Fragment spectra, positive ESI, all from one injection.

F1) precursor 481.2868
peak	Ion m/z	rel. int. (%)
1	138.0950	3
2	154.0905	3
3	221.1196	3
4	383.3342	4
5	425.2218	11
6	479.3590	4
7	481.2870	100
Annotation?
Ion formula probably C32H37N2O2+. This scan alone may not settle the call. Retention 8.3 min.

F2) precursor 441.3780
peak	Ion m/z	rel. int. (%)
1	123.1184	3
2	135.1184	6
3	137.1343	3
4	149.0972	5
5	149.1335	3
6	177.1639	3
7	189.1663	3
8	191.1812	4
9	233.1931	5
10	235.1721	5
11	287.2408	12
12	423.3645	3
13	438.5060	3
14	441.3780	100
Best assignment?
Unknown. Retention 9.0 min.

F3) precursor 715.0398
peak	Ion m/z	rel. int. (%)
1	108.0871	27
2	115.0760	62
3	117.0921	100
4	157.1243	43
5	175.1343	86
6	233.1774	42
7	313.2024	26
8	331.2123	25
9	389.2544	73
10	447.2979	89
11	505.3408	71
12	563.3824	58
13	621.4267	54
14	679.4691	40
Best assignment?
Fragments with one fitting formula: 115.0760 C6H11O2+. Retention 9.3 min.

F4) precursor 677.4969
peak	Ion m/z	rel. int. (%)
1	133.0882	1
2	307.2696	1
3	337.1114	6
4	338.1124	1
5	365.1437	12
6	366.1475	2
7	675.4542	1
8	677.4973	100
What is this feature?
Ion formula probably C38H70NaO8+. Another ion of the same compound would help confirm this. Retention 8.0 min.

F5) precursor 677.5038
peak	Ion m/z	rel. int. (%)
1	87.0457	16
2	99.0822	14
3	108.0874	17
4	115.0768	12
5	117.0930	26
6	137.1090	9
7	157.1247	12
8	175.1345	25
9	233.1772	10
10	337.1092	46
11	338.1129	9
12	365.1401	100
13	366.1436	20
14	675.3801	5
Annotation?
Ion formula probably C37H70N2NaO7+. This scan alone may not settle the call. Retention 9.1 min.

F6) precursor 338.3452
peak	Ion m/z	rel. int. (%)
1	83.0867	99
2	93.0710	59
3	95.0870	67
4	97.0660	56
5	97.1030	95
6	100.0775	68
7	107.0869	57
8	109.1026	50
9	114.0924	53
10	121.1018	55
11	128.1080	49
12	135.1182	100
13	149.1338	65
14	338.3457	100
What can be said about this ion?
Fragments with one fitting formula: 121.1018 C9H13+. Retention 9.2 min.

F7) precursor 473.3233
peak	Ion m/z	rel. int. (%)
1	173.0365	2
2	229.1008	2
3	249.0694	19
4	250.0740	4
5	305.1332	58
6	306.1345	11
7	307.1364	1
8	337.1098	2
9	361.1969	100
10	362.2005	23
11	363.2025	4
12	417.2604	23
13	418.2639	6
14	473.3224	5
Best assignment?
Tentative formulas, best first: C24H45N2O7+ (score 0.08, explains 63%). Mass differences fit C4H8 to 417.2604. Retention 9.3 min.

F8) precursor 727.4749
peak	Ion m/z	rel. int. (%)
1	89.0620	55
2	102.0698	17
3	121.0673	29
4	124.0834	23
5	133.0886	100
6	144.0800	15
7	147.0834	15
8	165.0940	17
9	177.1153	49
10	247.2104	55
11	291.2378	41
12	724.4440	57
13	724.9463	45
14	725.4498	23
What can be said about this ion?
Fragments with one fitting formula: 144.0800 C10H10N+. Retention 7.0 min.

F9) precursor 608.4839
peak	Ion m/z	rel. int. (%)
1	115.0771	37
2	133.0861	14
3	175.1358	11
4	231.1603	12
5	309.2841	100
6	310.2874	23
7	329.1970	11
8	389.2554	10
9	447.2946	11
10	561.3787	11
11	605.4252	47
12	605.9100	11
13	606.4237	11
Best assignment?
Ion formula probably C34H67NNaO6+. Another ion of the same compound would help confirm this. Much of the strong signal is not assigned to this ion. Retention 8.6 min.

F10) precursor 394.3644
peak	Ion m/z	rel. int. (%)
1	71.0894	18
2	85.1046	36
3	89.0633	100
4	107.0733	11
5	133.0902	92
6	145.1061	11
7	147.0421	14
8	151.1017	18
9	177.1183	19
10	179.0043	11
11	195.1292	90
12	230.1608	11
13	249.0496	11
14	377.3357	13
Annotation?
Not annotated. Retention 7.6 min.

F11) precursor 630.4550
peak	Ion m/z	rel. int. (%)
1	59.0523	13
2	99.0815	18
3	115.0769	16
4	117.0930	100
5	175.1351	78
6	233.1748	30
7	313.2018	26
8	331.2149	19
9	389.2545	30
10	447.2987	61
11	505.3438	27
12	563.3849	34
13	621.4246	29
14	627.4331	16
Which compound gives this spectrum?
Ion formula probably C32H65NNaO9+. Another ion of the same compound would help confirm this. Retention 8.6 min.

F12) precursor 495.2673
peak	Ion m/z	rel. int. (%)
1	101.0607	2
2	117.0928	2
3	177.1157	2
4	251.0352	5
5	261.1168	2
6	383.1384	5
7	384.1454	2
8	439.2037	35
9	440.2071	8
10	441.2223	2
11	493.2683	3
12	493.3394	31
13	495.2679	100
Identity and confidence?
Ion formula probably C30H40O4P+. This scan alone may not settle the call. Retention 8.1 min.

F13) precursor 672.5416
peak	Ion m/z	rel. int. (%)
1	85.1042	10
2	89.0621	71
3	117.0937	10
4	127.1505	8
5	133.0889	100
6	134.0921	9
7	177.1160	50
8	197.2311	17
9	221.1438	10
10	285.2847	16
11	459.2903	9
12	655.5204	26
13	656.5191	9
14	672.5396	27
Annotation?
Ion formula probably C38H74NO8+. This scan alone may not settle the call. Retention 8.1 min.

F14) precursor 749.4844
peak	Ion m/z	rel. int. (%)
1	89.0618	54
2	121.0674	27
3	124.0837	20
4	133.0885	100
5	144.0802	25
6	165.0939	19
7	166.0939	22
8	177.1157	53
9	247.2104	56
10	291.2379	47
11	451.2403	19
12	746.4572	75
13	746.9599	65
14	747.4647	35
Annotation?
Fragments with one fitting formula: 144.0802 C10H10N+. Retention 7.0 min.

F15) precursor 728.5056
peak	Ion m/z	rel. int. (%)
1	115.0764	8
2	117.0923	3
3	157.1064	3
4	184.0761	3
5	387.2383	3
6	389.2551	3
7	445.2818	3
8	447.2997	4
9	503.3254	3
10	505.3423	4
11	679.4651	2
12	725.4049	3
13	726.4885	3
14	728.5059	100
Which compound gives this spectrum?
No annotation. Retention 9.3 min.

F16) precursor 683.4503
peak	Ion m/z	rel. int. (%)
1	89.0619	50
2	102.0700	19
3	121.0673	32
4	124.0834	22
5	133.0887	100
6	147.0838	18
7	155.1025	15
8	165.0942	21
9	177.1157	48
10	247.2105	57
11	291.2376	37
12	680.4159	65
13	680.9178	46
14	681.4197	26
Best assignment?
Unassigned. Retention 7.0 min.

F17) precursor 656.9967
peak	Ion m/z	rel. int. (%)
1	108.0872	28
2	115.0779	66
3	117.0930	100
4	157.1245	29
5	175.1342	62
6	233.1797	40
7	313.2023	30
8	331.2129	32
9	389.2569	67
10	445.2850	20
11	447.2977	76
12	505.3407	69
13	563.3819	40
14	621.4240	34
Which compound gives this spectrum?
No confident match or formula. Retention 8.9 min.

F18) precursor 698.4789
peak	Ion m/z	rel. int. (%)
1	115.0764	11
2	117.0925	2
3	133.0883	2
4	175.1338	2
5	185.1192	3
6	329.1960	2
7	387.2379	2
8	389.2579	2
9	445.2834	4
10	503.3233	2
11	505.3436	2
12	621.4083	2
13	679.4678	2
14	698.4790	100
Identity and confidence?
Tentatively the lipid PC 30:4 (C38H68NO8P, [M+H]+). This scan alone may not settle the call. Confidence 0.65. Retention 9.2 min.
Assigned peaks: 115.0764 = C6H11O2+; 175.1338 = C9H19O3+; 185.1192 = C13H15N+•; 389.2579 = C23H35NO4+•; 445.2834 = C26H39NO5+•; 505.3436 = C30H50O4P+; 698.4790 = C38H69NO8P+ precursor

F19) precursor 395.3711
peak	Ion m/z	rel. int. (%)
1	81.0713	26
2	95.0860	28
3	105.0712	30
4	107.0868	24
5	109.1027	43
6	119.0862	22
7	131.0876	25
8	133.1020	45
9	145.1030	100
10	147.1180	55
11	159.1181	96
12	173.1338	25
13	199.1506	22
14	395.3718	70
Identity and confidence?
Fragments with one fitting formula: 133.1020 C10H13+, 119.0862 C9H11+, 95.0860 C7H11+. Retention 9.3 min.

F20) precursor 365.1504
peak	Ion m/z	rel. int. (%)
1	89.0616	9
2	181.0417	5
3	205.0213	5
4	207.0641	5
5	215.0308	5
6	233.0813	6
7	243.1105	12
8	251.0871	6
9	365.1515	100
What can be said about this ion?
Ion formula probably C16H26N2NaO4S+. Confidence 0.50. Retention 7.2 min.
Assigned peaks: 181.0417 = C6H10N2NaOS+; 205.0213 = C7H6N2NaO4+; 207.0641 = C9H12NaO4+; 233.0813 = C8H18NaO4S+; 243.1105 = C12H16N2NaO2+; 365.1515 = C16H26N2NaO4S+ precursor

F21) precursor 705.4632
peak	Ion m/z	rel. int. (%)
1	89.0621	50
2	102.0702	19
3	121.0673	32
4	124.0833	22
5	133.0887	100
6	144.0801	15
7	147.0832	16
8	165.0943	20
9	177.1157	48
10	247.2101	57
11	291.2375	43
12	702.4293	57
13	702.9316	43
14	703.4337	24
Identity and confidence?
Fragments with one fitting formula: 144.0801 C10H10N+. Retention 7.0 min.

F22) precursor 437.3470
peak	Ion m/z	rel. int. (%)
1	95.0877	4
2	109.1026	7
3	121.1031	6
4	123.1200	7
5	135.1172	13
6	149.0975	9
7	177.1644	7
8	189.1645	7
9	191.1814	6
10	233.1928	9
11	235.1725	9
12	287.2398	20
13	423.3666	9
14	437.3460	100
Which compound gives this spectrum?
Fragments with one fitting formula: 135.1172 C10H15+. Retention 8.9 min.

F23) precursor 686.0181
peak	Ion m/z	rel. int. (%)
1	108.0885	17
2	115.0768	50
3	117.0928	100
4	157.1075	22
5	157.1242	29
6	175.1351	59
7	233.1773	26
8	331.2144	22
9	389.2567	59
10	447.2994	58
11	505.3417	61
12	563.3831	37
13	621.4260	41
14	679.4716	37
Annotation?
No annotation. Retention 9.1 min.

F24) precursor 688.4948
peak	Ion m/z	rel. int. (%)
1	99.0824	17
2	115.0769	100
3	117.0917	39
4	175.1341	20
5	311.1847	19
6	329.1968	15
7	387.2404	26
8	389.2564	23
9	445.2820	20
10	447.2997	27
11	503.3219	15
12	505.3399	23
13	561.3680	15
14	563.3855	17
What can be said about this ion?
Fragments with one fitting formula: 117.0917 C6H13O2+. Retention 9.1 min.

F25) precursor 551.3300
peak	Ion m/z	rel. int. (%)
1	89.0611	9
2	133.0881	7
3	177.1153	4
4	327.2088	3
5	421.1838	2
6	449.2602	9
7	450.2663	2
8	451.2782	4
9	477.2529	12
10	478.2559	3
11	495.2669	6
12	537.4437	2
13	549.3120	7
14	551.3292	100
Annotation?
Ion formula probably C33H44FN2O4+. This scan alone may not settle the call. Confidence 0.71. Retention 8.5 min.
Chance of each structure for C33H43FN2O4 [M+H]+: 0.27 Cc1nc2c(cc(C3CCC(C)(C)CC3)n2C)c(-c2cc(F)c3c(c2C)CCCO3)c1C(OC(C)(C)C)C(=O)O; 0.73 not listed
Assigned peaks: 451.2782 = C28H36FN2O2+; 477.2529 = C29H34FN2O3+ (loss of C4H10O); 495.2669 = C29H36FN2O4+ (loss of C4H8); 551.3292 = C33H44FN2O4+ precursor

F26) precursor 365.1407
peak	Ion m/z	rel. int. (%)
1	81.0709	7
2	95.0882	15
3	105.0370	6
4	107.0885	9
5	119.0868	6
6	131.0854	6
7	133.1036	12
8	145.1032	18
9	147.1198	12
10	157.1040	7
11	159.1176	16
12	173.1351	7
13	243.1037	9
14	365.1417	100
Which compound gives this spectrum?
Fragments with one fitting formula: 159.1176 C12H15+, 131.0854 C10H11+. Retention 8.8 min.

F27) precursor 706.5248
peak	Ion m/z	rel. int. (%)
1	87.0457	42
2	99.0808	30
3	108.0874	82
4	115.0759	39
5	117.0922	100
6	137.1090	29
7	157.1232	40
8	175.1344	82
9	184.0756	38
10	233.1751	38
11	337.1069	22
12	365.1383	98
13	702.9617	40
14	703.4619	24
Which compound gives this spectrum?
Fragments with one fitting formula: 157.1232 C9H17O2+, 115.0759 C6H11O2+, 99.0808 C6H11O+. Retention 9.3 min.

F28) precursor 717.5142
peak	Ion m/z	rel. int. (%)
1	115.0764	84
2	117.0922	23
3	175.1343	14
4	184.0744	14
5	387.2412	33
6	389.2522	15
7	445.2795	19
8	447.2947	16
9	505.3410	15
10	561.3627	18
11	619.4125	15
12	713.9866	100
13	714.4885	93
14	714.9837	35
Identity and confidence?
Unassigned. Retention 9.4 min.

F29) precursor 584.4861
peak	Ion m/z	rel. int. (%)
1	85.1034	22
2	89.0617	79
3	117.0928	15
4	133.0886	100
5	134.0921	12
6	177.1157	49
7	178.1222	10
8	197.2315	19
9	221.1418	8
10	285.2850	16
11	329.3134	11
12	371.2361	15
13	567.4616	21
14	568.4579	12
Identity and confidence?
Mass differences fit NH3 to 567.4616. Retention 8.1 min.

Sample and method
Sample origin: Homo sapiens
Instrument: maXis
Preparation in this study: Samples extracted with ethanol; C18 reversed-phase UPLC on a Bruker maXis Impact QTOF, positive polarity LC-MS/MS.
Material: oral cavity swab
Method: C18 RP-UPLC maXis Impact positive mode
Clinical group: healthy late preterm infant
MassIVE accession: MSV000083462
